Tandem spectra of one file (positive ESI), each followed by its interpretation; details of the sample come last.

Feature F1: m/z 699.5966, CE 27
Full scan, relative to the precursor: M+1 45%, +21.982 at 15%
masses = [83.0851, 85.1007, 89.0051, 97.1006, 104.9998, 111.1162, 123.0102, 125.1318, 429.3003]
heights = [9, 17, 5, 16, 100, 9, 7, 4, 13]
assignment = ["C6H11+", "C6H13+", "C3H5OS+", "C7H13+", "C3H5O2S+", "C8H15+", "C3H7O3S+", "C9H17+", "C24H45O4S+"]
Annotation: Best ion formula, uncertain: C42H83O5S+. Retention time: 13.6 min.
Ranked candidates for C42H82O5S [M+H]+: octadecyl 3-(3-octadecoxy-3-oxopropyl)sulfinylpropanoate, CCCCCCCCCCCCCCCCCCOC(=O)CCS(=O)CCC(=O)OCCCCCCCCCCCCCCCCCC 0.23 | CC(C)CCCCCCCCCCCCCCCOC(=O)CC[S+]([O-])CCC(=O)OCCCCCCCCCCCCCCCC(C)C (in silico) 0.03 | other 0.74

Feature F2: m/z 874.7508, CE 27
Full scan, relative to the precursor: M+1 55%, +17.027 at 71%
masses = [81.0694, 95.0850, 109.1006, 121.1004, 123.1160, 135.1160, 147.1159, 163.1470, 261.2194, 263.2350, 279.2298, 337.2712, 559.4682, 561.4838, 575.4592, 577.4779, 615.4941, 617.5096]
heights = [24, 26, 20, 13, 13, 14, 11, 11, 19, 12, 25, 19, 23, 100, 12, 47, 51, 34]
assignment = ["C6H9+", "C7H11+", "C8H13+", "C9H13+", "C9H15+", "C10H15+", "C11H15+", "C12H19+", "C18H29O+", "C18H31O+", "C18H31O2+", "C21H37O3+", "C36H63O4+", "C36H65O4+", "", "C36H65O5+", "C39H67O5+", "C39H69O5+"]
Annotation: Best ion formula, uncertain: C54H100NO7+. Retention time: 13.6 min.

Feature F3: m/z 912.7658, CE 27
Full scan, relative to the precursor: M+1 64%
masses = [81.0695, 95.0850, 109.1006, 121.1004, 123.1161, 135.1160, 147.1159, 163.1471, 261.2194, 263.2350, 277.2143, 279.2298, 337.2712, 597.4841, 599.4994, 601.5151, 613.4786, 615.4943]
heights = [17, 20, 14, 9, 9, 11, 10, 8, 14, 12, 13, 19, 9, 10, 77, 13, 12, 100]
assignment = ["C6H9+", "C7H11+", "C8H13+", "C9H13+", "C9H15+", "C10H15+", "C11H15+", "C12H19+", "C18H29O+", "C18H31O+", "C18H29O2+", "C18H31O2+", "C21H37O3+", "C37H66NaO4+", "", "", "C37H66NaO5+", ""]
Annotation: Best ion formula, uncertain: C55H103NNaO7+. Another ion of the same compound would help confirm this. Retention time: 13.5 min.

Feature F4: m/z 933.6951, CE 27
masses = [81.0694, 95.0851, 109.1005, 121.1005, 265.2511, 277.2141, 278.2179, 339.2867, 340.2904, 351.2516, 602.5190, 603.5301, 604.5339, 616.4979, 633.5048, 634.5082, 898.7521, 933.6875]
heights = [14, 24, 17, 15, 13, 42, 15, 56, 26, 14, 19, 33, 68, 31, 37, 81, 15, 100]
assignment = ["C6H9+", "C7H11+", "C8H13+", "C9H13+", "C18H33O+", "C18H29O2+", "", "C21H39O3+", "", "C21H35O4+", "", "C37H72NaO4+", "", "", "C37H70NaO6+", "", "", "C55H99KNaO7+ (precursor)"]
Annotation: Best ion formula, uncertain: C55H99KNaO7+. Another ion of the same compound would help confirm this. The spectrum may be mixed. Retention time: 13.5 min.

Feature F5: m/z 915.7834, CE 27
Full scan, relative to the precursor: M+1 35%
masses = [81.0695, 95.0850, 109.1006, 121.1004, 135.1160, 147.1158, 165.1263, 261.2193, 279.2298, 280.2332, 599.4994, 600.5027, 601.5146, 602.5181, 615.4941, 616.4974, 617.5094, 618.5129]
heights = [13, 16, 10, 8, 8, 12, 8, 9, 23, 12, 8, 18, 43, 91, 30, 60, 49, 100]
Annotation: Composition C57H104NO7+; not identified further. The selected precursor is its M+1 isotope peak. Retention time: 13.6 min.

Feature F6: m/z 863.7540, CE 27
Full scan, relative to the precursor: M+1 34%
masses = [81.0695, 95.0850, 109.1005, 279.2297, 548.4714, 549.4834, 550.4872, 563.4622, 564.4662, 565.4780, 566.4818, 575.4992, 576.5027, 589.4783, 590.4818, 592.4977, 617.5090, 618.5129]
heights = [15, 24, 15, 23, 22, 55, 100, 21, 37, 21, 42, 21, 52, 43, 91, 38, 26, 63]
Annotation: Best ion formula, uncertain: C53H100NO7+. The selected precursor is its M+1 isotope peak. Retention time: 13.5 min.

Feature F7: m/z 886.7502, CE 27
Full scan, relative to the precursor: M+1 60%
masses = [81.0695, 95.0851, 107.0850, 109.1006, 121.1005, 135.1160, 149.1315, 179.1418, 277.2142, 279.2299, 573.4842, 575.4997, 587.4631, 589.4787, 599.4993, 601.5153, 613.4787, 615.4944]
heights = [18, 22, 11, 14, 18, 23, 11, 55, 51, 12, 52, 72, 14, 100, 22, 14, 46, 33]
assignment = ["C6H9+", "C7H11+", "C8H11+", "C8H13+", "C9H13+", "C10H15+", "C11H17+", "C12H19O+", "C18H29O2+", "C18H31O2+", "C37H65O4+", "C37H67O4+", "C37H63O5+", "C37H65O5+", "C39H67O4+", "C39H69O4+", "C39H65O5+", "C39H67O5+"]
Annotation: Best ion formula, uncertain: C55H100NO7+. Retention time: 13.4 min.

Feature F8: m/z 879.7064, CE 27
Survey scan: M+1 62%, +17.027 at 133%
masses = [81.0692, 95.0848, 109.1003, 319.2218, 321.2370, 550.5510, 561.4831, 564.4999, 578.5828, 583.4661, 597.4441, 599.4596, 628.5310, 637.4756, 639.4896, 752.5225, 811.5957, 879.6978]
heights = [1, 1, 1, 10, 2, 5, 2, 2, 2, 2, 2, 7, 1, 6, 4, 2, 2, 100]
assignment = ["C6H9+", "C7H11+", "C8H13+", "C18H32NaO3+", "C18H34NaO3+", "", "", "", "", "", "C36H62NaO5+", "C36H64NaO5+", "", "C39H66NaO5+", "C39H68NaO5+", "", "", "C54H96NaO7+ (precursor)"]
Annotation: Best ion formula, uncertain: C54H96NaO7+. Retention time: 13.6 min.

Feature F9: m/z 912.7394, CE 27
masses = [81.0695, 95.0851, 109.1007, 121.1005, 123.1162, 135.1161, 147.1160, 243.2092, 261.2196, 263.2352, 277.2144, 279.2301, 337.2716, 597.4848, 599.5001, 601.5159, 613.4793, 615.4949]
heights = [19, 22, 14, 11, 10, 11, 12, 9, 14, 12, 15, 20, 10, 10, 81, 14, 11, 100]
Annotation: Best ion formula, uncertain: C55H100NaO8+. Retention time: 13.5 min.

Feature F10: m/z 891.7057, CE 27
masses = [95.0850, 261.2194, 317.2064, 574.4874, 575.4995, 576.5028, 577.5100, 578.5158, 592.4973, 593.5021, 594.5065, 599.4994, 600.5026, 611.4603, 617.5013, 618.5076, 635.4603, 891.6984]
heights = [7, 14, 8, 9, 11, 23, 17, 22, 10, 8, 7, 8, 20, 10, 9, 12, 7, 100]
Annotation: Best ion formula, uncertain: C55H96NaO7+. The spectrum may be mixed. Retention time: 13.6 min.

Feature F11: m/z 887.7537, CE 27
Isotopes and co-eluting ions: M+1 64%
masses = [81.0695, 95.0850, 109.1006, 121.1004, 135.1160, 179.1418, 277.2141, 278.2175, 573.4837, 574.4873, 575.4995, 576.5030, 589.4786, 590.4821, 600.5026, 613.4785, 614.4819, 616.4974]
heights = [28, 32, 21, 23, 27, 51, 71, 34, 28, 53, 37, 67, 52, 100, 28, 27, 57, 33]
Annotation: Composition C55H100NO7+; not identified further. The selected precursor is its M+1 isotope peak. Retention time: 13.4 min.

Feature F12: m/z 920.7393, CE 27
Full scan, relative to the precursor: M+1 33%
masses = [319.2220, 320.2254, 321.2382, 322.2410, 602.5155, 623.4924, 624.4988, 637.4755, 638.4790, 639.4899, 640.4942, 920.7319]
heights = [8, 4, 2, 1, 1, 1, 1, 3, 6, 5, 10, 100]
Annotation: Best ion formula, uncertain: C57H100NaO7+. The selected precursor is its M+1 isotope peak. Retention time: 13.6 min.

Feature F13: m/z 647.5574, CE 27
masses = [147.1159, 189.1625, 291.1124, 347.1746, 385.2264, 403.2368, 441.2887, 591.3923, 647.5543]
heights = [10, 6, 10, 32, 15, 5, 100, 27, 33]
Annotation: Composition C39H76NaO5+; not identified further. Another ion of the same compound would help confirm this. The spectrum may be mixed. Retention time: 13.4 min.

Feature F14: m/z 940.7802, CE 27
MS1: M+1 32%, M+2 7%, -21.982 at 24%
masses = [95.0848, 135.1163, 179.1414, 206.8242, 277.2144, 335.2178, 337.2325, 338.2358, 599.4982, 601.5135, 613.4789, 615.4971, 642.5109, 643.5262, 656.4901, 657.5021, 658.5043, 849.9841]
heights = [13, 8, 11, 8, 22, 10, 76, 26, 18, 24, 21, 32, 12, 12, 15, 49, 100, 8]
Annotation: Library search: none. No confident formula. By mass alone: 135.1163 C10H15+, 95.0848 C7H11+. Retention time: 13.5 min.

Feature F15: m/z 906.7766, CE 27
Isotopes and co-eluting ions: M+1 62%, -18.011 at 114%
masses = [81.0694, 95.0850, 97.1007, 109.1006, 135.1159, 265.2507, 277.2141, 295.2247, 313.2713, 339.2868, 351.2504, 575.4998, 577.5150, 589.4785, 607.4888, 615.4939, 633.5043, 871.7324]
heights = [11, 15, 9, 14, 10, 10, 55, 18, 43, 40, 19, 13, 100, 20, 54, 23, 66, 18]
assignment = ["C6H9+", "C7H11+", "C7H13+", "C8H13+", "C10H15+", "C18H33O+", "C18H29O2+", "C18H31O3+", "C19H37O3+", "C21H39O3+", "C21H35O4+", "C37H67O4+", "C37H69O4+", "C37H65O5+", "C37H67O6+", "", "C39H69O6+", "C55H99O7+ (loss of H2O + NH3)"]
Annotation: Best ion formula, uncertain: C55H104NO8+. Retention time: 13.4 min.

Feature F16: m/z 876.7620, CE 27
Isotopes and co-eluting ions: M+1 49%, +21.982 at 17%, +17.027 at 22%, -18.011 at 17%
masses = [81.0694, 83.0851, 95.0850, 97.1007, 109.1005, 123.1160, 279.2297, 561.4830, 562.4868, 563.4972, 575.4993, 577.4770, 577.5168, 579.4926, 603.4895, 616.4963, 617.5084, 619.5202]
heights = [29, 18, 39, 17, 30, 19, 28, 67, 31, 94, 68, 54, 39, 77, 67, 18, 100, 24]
assignment = ["C6H9+", "C6H11+", "C7H11+", "C7H13+", "C8H13+", "C9H15+", "C18H31O2+", "C36H65O4+", "", "", "C37H67O4+", "C36H65O5+", "C37H69O4+", "C36H67O5+", "", "", "C39H69O5+", ""]
Annotation: Best ion formula, uncertain: C54H102NO7+. Retention time: 13.6 min.

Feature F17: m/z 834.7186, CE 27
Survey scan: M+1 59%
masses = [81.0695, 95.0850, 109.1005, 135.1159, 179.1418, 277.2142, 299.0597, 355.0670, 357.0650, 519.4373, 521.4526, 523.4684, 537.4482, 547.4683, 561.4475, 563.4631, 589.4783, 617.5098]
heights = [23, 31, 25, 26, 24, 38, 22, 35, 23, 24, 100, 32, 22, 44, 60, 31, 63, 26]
assignment = ["C6H9+", "C7H11+", "C8H13+", "C10H15+", "C12H19O+", "C18H29O2+", "", "", "", "C33H59O4+", "C33H61O4+", "C33H63O4+", "C33H61O5+", "C35H63O4+", "C35H61O5+", "C35H63O5+", "C37H65O5+", "C39H69O5+"]
Annotation: Best ion formula, uncertain: C51H96NO7+. Retention time: 13.4 min.

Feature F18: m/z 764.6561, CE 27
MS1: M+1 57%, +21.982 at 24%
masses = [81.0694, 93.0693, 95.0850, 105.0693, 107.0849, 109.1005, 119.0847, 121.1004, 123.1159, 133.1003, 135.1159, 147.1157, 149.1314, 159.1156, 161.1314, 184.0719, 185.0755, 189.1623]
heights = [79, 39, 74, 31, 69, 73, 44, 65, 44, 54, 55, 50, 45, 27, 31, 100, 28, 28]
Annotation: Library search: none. No confident formula. By mass alone: 161.1314 C12H17+, 159.1156 C12H15+, 149.1314 C11H17+, 147.1157 C11H15+, 135.1159 C10H15+, 133.1003 C10H13+, 123.1159 C9H15+, 121.1004 C9H13+, 119.0847 C9H11+, 109.1005 C8H13+, 107.0849 C8H11+, 105.0693 C8H9+, 95.0850 C7H11+, 93.0693 C7H9+, 81.0694 C6H9+. Retention time: 13.6 min.

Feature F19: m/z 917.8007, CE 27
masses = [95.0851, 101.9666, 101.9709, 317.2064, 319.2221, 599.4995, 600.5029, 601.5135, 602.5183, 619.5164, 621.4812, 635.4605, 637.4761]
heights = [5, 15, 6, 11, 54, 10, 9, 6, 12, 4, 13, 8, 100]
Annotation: Composition C57H106NO7+; not identified further. The selected precursor is its M+1 isotope peak. The spectrum may be mixed. Retention time: 13.5 min.

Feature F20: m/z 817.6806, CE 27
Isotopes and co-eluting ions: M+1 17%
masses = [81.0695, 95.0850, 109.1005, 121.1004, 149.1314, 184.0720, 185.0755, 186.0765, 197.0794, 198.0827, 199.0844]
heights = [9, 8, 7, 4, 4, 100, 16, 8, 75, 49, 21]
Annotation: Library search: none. No confident formula. By mass alone: 109.1005 C8H13+, 95.0850 C7H11+, 81.0695 C6H9+. Retention time: 13.4 min.

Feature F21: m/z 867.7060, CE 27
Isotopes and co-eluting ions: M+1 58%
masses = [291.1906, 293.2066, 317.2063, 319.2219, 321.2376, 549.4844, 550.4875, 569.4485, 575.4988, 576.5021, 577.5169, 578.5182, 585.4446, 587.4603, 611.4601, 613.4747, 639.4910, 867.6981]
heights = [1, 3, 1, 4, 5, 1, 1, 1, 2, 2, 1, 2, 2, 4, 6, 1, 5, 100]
assignment = ["C16H28NaO3+", "C16H30NaO3+", "C18H30NaO3+", "C18H32NaO3+", "C18H34NaO3+", "C35H65O4+", "", "C35H62NaO4+", "", "", "C37H69O4+", "", "C35H62NaO5+", "C35H64NaO5+", "C37H64NaO5+", "C37H66NaO5+", "C39H68NaO5+", "C53H96NaO7+ (precursor)"]
Annotation: Best ion formula, uncertain: C53H96NaO7+. Retention time: 13.6 min.

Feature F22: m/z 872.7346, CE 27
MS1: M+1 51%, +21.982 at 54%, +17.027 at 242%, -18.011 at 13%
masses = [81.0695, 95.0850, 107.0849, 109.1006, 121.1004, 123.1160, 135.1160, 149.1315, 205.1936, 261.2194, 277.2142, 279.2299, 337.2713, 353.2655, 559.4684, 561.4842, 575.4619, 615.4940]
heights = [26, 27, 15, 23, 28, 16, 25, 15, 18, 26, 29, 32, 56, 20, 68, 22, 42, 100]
assignment = ["C6H9+", "C7H11+", "C8H11+", "C8H13+", "C9H13+", "C9H15+", "C10H15+", "C11H17+", "C15H25+", "C18H29O+", "C18H29O2+", "C18H31O2+", "C21H37O3+", "C21H37O4+", "C36H63O4+", "C36H65O4+", "C36H63O5+", "C39H67O5+"]
Annotation: Best ion formula, uncertain: C54H98NO7+. Retention time: 13.4 min.

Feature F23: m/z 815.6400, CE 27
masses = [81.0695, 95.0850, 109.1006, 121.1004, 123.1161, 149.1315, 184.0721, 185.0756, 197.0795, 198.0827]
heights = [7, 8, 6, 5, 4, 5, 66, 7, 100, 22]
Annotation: Likely the lipid PC 38:2 (C46H88NO8P, [M+H]+). The selected precursor is its M+1 isotope peak. The spectrum may be mixed. Retention time: 13.4 min.

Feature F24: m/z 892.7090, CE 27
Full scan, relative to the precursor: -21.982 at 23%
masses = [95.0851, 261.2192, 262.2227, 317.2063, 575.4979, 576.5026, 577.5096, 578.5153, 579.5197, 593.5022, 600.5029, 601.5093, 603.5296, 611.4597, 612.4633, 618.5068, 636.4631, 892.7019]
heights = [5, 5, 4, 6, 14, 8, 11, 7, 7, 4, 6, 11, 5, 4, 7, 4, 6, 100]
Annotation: Best ion formula, uncertain: C55H96NaO7+. The selected precursor is its M+1 isotope peak. Retention time: 13.6 min.

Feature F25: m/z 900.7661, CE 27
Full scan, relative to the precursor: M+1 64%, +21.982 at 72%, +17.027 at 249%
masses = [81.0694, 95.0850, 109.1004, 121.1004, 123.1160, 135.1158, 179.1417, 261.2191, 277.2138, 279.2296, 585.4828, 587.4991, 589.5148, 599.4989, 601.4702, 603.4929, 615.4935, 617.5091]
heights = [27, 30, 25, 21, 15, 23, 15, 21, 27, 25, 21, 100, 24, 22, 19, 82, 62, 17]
assignment = ["C6H9+", "C7H11+", "C8H13+", "C9H13+", "C9H15+", "C10H15+", "C12H19O+", "C18H29O+", "C18H29O2+", "C18H31O2+", "C38H65O4+", "C38H67O4+", "C38H69O4+", "C39H67O4+", "", "C38H67O5+", "C39H67O5+", "C39H69O5+"]
Annotation: Best ion formula, uncertain: C56H102NO7+. Retention time: 13.6 min.

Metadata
Organism or sample type: Helicoverpa armigera
Mass spectrometer: Thermo Fusion Tribrid Orbitrap
Study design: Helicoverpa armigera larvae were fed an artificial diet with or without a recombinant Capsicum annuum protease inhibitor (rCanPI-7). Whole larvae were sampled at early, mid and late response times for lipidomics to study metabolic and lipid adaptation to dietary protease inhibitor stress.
Method: positive mode
Material: whole larvae
Time: late response (48 h)
Medium: artificial diet
Treatment: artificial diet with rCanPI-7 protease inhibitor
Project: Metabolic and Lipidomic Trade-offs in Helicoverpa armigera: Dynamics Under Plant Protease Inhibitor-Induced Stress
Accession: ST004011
